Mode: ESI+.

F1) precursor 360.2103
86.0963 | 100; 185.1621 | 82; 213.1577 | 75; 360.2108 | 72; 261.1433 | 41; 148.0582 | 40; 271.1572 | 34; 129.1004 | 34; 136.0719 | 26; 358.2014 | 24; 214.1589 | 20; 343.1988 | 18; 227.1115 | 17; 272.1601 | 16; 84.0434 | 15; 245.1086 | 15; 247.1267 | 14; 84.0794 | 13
Ion formula probably C16H30N3O6+. Confidence 0.59. Retention 110 s.
Structure candidates for C16H29N3O6 [M+H]+, most likely first: 0.15 Val-Leu-Glu, CC(C)CC(NC(=O)C(N)C(C)C)C(=O)NC(CCC(=O)O)C(=O)O; 0.12 Leu-Val-Glu, CC(C)CC(N)C(=O)NC(C(=O)NC(CCC(=O)O)C(=O)O)C(C)C; 0.06 Ile-Val-Glu, CCC(C)C(N)C(=O)NC(C(=O)NC(CCC(=O)O)C(=O)O)C(C)C; 0.04 Val-Ile-Glu, CCC(C)C(NC(=O)C(N)C(C)C)C(=O)NC(CCC(=O)O)C(=O)O; 0.63 other

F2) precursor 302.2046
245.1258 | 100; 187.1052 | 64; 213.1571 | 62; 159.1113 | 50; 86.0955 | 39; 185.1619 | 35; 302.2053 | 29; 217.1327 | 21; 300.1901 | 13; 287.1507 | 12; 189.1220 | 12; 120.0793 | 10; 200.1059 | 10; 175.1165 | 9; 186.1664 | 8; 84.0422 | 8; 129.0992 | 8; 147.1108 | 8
Ion formula probably C14H28N3O4+. Confidence 0.68. Retention 110 s.

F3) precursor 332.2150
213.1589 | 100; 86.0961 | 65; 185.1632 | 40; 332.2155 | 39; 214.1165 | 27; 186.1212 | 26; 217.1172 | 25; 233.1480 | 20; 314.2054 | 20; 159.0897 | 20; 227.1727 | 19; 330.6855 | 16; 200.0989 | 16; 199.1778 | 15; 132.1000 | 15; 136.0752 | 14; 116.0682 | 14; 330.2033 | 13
Ion formula probably C15H30N3O5+. Confidence 0.69. Retention 111 s.
Structure candidates for C15H29N3O5 [M+H]+, most likely first: 0.10 Ile-Val-Thr, CCC(C)C(N)C(=O)NC(C(=O)NC(C(=O)O)C(C)O)C(C)C; 0.04 Leu-Val-Thr, CC(C)CC(N)C(=O)NC(C(=O)NC(C(=O)O)C(C)O)C(C)C; 0.86 other

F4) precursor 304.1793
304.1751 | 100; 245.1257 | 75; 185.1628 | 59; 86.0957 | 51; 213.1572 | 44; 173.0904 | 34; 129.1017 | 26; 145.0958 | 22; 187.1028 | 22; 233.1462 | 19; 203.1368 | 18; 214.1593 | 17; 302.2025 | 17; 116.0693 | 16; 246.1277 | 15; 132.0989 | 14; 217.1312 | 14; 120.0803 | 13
Small ions: 129.1017 C6H13N2O+, 116.0693 C5H10NO2+, 86.0957 C5H12N+. Possible markers: 86.0957 (leucine or isoleucine immonium). No formula scored well. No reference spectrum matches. Retention 112 s.

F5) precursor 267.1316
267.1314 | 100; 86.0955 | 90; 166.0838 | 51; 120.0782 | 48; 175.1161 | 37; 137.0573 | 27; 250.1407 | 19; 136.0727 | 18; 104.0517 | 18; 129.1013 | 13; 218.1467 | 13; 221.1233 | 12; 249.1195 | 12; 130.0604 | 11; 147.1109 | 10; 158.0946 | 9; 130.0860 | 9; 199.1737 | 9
Neutral losses: H2O to 249.1195. Ion formula probably C13H19N2O4+. Confidence 0.58. Retention 112 s.
Structure candidates for C13H18N2O4 [M+H]+, most likely first: 0.30 H-Thr-Phe-OH, CC(O)C(N)C(=O)NC(Cc1ccccc1)C(=O)O; 0.70 other

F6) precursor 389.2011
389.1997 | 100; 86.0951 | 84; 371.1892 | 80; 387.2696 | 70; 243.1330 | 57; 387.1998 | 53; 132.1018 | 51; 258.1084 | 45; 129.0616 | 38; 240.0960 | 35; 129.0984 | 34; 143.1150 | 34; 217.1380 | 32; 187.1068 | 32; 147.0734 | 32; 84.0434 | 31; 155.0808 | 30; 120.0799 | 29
Neutral losses: H2O to 371.1892. Ion formula probably C16H29N4O7+. Confidence 0.57. Retention 112 s.
Structure candidates for C16H28N4O7 [M+H]+, most likely first: 0.07 Glu-Gln-Ile, CCC(C)C(NC(=O)C(CCC(N)=O)NC(=O)C(N)CCC(=O)O)C(=O)O; 0.06 Glu-Gln-Leu, CC(C)CC(NC(=O)C(CCC(N)=O)NC(=O)C(N)CCC(=O)O)C(=O)O; 0.05 Gln-Glu-Ile, CCC(C)C(NC(=O)C(CCC(=O)O)NC(=O)C(N)CCC(N)=O)C(=O)O; 0.03 Leu-Glu-Gln, CC(C)CC(N)C(=O)NC(CCC(=O)O)C(=O)NC(CCC(N)=O)C(=O)O; 0.79 other

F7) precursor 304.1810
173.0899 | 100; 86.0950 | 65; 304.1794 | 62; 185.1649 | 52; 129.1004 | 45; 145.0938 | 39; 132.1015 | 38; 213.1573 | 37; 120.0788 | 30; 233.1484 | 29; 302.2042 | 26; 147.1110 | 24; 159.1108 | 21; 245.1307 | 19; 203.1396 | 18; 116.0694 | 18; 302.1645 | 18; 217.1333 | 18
Small ions: 147.1110 C6H15N2O2+, 86.0950 C5H12N+. Possible markers: 86.0950 (leucine or isoleucine immonium). No formula scored well. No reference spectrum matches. Retention 113 s.

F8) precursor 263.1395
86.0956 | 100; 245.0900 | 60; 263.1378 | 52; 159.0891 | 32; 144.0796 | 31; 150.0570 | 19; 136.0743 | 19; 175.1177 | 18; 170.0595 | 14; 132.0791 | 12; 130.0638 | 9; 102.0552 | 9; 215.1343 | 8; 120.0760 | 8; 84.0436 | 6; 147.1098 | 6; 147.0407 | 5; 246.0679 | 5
Small ions: 144.0796 C10H10N+, 130.0638 C9H8N+, 86.0956 C5H12N+. Possible markers: 86.0956 (leucine or isoleucine immonium). No formula scored well. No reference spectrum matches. Retention 114 s.

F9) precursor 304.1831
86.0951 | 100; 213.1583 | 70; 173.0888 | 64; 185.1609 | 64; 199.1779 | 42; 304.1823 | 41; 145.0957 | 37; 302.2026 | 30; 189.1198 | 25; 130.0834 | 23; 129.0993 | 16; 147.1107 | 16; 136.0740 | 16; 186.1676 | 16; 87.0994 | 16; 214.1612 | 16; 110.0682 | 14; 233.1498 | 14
Ion formula probably C13H26N3O5+. A better scan would help confirm this. Retention 114 s.

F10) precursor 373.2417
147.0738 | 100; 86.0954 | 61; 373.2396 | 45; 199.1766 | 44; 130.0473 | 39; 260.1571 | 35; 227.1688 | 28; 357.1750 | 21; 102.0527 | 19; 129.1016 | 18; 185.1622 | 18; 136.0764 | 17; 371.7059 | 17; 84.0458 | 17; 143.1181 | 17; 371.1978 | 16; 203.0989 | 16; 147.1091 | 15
Small ions: 129.1016 C6H13N2O+, 86.0954 C5H12N+. Possible markers: 86.0954 (leucine or isoleucine immonium). No formula scored well. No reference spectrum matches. Retention 114 s.

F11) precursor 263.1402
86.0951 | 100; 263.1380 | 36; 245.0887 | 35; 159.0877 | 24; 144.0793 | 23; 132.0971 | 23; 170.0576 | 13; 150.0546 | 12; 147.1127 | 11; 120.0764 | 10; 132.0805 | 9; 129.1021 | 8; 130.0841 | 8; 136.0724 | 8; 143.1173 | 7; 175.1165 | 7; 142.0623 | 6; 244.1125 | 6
Ion C11H23N2O3S+, likely [M+H]+ of C11H22N2O3S; structure open. Class: Carboxylic acids and derivatives. A better scan would help confirm this. Confidence 0.83. Retention 115 s.

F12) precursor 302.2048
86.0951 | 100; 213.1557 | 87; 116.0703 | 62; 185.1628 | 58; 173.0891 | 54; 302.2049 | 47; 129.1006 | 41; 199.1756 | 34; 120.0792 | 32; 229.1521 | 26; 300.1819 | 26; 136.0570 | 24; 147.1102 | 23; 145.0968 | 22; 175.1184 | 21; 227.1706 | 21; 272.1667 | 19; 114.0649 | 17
Ion formula probably C14H28N3O4+. A better scan would help confirm this. Confidence 0.74. Retention 115 s.

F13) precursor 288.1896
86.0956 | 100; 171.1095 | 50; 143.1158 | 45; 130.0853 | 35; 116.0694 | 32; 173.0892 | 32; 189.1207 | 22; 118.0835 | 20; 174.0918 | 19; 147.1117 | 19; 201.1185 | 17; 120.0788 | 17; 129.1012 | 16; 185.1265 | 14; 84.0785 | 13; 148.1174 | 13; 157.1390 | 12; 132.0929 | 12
Small ions: 116.0694 C5H10NO2+, 86.0956 C5H12N+. Possible markers: 86.0956 (leucine or isoleucine immonium). No formula scored well. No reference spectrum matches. Retention 116 s.

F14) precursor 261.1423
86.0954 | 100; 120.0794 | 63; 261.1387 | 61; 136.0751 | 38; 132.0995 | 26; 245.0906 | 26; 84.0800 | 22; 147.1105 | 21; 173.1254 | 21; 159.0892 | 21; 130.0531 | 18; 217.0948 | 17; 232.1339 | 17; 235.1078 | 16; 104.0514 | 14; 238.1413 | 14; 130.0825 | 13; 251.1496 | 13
Neutral losses: C5H7NO3 to 132.0995. Small ions: 120.0794 C8H10N+, 86.0954 C5H12N+, 84.0800 C5H10N+. Possible markers: 120.0794 (phenylalanine immonium), 86.0954 (leucine or isoleucine immonium), 84.0800 (lysine or pipecolate immonium). Ranked ion formulas (unconfirmed): C11H21N2O5+ (44% of fragment height). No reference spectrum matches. Retention 116 s.

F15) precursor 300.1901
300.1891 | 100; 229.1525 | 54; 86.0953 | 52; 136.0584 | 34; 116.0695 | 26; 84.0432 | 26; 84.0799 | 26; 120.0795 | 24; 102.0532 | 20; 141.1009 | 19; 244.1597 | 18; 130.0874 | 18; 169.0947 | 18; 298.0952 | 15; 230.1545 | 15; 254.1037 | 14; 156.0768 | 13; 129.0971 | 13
Ion formula probably C14H26N3O4+. Confidence 0.57. Retention 116 s.

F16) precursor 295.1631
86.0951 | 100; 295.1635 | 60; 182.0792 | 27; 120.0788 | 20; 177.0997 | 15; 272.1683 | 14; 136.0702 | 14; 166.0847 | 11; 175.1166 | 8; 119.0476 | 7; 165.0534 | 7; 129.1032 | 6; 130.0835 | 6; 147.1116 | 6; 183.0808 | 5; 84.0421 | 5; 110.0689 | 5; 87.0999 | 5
Tentatively H-Leu-Tyr-OH, CC(C)CC(N)C(=O)NC(Cc1ccc(O)cc1)C(=O)O or a related isomer (C15H22N2O4, [M+H]+). Class: Carboxylic acids and derivatives. Confidence 0.64. Retention 117 s.
Structure candidates for C15H22N2O4 [M+H]+, most likely first: 0.64 H-Leu-Tyr-OH, CC(C)CC(N)C(=O)NC(Cc1ccc(O)cc1)C(=O)O; 0.12 Ile-Tyr, CCC(C)C(N)C(=O)NC(Cc1ccc(O)cc1)C(=O)O; 0.24 other

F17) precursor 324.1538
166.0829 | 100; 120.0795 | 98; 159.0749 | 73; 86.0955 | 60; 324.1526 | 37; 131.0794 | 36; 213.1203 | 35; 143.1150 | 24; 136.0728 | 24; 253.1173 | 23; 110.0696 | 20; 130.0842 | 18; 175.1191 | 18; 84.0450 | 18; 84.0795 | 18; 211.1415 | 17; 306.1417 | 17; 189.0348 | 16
Neutral losses: H2O to 306.1417. Likely Ala-Ser-Phe, CC(N)C(=O)NC(CO)C(=O)NC(Cc1ccccc1)C(=O)O or a close isomer (C15H21N3O5, [M+H]+). Confidence 0.70. Retention 117 s.
Structure candidates for C15H21N3O5 [M+H]+, most likely first: 0.70 Ala-Ser-Phe, CC(N)C(=O)NC(CO)C(=O)NC(Cc1ccccc1)C(=O)O; 0.30 other

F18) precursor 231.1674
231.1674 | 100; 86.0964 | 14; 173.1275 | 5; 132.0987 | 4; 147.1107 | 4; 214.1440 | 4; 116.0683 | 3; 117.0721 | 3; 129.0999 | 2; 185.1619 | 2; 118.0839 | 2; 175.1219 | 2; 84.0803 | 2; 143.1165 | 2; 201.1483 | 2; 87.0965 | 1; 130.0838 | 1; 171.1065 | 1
Neutral losses: CH2O2 to 185.1619. Ion C11H23N2O3+, likely [M+H]+ of C11H22N2O3; structure open. Class: Carboxylic acids and derivatives. Confidence 0.89. Retention 118 s.
Structure candidates for C11H22N2O3 [M+H]+, most likely first: 0.20 2-(5-aminopentanoylamino)-4-methylpentanoic acid, CC(C)CC(NC(=O)CCCCN)C(=O)O; 0.80 other

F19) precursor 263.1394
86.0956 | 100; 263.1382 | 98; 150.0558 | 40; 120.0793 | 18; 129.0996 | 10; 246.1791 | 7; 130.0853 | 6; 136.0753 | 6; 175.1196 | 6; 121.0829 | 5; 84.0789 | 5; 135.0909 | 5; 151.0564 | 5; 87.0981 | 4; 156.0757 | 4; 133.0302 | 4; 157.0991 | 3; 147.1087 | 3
Ion formula probably C11H23N2O3S+. Confidence 0.51. Retention 118 s.
Structure candidates for C11H22N2O3S [M+H]+, most likely first: 0.09 Leu-met, CSCCC(NC(=O)C(N)CC(C)C)C(=O)O; 0.03 H-Ile-Met-OH, CCC(C)C(N)C(=O)NC(CCSC)C(=O)O; 0.88 other

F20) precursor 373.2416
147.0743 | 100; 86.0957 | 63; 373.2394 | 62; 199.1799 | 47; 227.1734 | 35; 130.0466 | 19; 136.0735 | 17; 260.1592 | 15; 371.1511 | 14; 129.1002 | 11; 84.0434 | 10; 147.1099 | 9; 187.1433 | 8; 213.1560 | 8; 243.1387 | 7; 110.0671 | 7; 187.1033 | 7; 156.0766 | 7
Ion formula probably C17H33N4O5+. Confidence 0.58. Retention 118 s.
Structure candidates for C17H32N4O5 [M+H]+, most likely first: 0.21 Ile-Ile-Gln, CCC(C)C(N)C(=O)NC(C(=O)NC(CCC(N)=O)C(=O)O)C(C)CC; 0.10 Leu-Leu-Gln, CC(C)CC(N)C(=O)NC(CC(C)C)C(=O)NC(CCC(N)=O)C(=O)O; 0.07 Ile-Leu-Gln, CCC(C)C(N)C(=O)NC(CC(C)C)C(=O)NC(CCC(N)=O)C(=O)O; 0.07 Leu-Ile-Gln, CCC(C)C(NC(=O)C(N)CC(C)C)C(=O)NC(CCC(N)=O)C(=O)O; 0.55 other

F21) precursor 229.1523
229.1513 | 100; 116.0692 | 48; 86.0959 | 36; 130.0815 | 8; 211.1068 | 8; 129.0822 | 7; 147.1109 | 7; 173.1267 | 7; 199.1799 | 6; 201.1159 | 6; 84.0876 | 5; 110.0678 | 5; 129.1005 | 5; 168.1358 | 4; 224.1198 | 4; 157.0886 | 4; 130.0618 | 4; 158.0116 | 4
Ion C11H21N2O3+, likely [M+H]+ of C11H20N2O3; structure open. Class: Carboxylic acids and derivatives. A better scan would help confirm this. Confidence 0.90. Retention 119 s.

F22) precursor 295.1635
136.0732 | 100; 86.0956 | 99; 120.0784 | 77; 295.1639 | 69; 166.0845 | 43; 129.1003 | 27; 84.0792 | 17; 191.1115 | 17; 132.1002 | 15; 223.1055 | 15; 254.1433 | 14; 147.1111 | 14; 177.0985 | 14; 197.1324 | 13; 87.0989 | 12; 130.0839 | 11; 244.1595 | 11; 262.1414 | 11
Ion formula C15H23N2O4+; adduct and structure open. Retention 119 s.

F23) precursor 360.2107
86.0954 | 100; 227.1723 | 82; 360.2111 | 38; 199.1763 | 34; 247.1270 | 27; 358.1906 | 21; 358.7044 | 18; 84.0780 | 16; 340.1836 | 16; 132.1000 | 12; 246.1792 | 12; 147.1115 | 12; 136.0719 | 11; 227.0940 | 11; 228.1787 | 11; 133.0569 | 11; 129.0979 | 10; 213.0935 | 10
Ion C16H30N3O6+, likely [M+H]+ of C16H29N3O6; structure open. A better scan would help confirm this. Confidence 0.91. Retention 120 s.

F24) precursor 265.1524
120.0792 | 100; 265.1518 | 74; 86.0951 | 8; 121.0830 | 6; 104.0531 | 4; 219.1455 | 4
Ion C14H21N2O3+, likely [M+H]+ of C14H20N2O3; structure open. A better scan would help confirm this. Confidence 0.72. Retention 124 s.
Structure candidates for C14H20N2O3 [M+H]+, most likely first: 0.10 Phenylalanylvaline, CC(C)C(NC(=O)C(N)Cc1ccccc1)C(=O)O; 0.90 other

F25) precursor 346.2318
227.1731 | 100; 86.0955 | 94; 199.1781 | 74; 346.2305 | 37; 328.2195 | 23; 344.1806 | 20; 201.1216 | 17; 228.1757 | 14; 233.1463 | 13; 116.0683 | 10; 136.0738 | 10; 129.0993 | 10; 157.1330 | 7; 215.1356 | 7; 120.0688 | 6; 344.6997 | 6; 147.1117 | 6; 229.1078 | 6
Neutral losses: H2O to 328.2195. Ion C16H32N3O5+, likely [M+H]+ of C16H31N3O5; structure open. A better scan would help confirm this. Confidence 0.87. Retention 124 s.

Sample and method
Organism or sample type: Mus musculus
Acquired on: maXis
Preparation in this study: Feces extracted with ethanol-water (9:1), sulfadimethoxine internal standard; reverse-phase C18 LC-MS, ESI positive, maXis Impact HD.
This injection: health: NASH,lean, adenomas; treatment: normal chow diet; material: feces; genotype: wild type; extract: ethanol-water (9:1); antibiotics: none; time: 11 months; method: reverse phase C18, ESI positive, maXis Impact HD; strain: C57Bl/6
Dataset: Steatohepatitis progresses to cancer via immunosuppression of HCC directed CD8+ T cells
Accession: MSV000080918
